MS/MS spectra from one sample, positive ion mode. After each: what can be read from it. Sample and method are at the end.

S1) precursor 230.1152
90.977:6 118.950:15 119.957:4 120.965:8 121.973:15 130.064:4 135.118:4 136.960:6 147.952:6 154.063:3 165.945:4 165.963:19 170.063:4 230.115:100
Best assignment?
Composition C12H17NNaO2+; not identified further. This ion alone may not settle the call. Eluted at 3.9 min.

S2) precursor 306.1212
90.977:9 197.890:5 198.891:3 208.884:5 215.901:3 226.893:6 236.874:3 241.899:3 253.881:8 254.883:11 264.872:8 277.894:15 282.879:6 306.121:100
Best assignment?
Composition C16H17N3NaO2+; not identified further. This ion alone may not settle the call. Eluted at 3.9 min.

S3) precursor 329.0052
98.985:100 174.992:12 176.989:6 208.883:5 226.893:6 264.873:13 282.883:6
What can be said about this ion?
Likely inorganic or metal-containing ion. Eluted at 4.0 min.

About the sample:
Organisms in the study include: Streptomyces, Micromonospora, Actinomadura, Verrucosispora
MS platform: Q Exactive
This injection: medium: medium A1; strain: PTE-007; time: 7 days; method: Q Exactive, C18, positive mode; extract: ethyl acetate; material: bacterial culture crude extract
Study: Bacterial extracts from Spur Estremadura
